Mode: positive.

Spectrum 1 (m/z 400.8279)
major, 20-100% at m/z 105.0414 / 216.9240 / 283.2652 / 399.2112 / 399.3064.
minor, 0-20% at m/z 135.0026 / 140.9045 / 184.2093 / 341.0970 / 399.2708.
No annotation. Observed at 697 s.

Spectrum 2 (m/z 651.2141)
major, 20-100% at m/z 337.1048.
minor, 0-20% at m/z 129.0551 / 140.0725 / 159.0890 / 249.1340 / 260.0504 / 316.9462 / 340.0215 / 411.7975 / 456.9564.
Small ions: 129.0551 C6H9O3+. Observed at 283 s.

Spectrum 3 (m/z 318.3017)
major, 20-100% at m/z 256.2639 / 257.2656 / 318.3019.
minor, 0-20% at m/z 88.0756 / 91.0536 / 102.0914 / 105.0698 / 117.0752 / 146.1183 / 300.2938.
Tentative composition C18H40NO3+. A better scan would help confirm this. Observed at 301 s.
Annotated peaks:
88.0756 C4H10NO+
91.0536 C7H7+
102.0914 C5H12NO+
105.0698 C8H9+
146.1183 C7H16NO2+
256.2639 C16H34NO+ (C2H6O2 lost)
318.3019 C18H40NO3+ (precursor)

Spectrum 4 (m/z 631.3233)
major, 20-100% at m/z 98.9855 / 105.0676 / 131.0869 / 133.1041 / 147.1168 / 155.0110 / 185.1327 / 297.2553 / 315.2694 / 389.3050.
Tentative composition C36H48NaO8+. Observed at 403 s.
Annotated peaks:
147.1168 C11H15+
185.1327 C14H17+
315.2694 C22H35O+
389.3050 C25H41O3+

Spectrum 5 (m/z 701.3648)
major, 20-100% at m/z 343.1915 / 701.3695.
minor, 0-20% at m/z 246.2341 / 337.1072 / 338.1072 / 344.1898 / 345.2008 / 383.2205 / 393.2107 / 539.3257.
Tentative formulas, best first: C37H53N2O11+ (score 0.50, explains 87%). Observed at 356 s.

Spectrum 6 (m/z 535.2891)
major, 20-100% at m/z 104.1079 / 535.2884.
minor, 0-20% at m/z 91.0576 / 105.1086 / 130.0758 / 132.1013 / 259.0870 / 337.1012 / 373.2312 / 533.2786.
Not annotated. Observed at 351 s.

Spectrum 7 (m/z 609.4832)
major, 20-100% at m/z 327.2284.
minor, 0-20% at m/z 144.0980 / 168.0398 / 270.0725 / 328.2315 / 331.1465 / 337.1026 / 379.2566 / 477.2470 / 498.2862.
Tentative composition C38H66NaO4+. Observed at 501 s.
Annotated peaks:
327.2284 C20H32NaO2+

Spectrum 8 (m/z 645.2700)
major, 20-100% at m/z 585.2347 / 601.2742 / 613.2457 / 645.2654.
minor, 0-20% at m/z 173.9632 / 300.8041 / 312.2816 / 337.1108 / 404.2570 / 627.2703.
Tentative composition C35H42NaO10+. A better scan would help confirm this. Observed at 514 s.

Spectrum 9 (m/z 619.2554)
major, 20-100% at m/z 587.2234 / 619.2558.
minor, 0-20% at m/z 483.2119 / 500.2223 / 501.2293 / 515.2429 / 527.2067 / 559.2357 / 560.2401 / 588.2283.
Losses from the precursor: C2H4O2 to 559.2357. Observed at 500 s.

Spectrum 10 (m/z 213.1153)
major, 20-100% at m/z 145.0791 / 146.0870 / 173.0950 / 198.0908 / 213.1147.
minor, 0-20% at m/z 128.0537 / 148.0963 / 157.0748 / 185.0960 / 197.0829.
Unassigned. Observed at 787 s.

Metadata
Organism listed for the study: Porites
Mass spectrometer: maXis
Method: maXis QTOF
Project: Coral Interface Metabolomics
Repository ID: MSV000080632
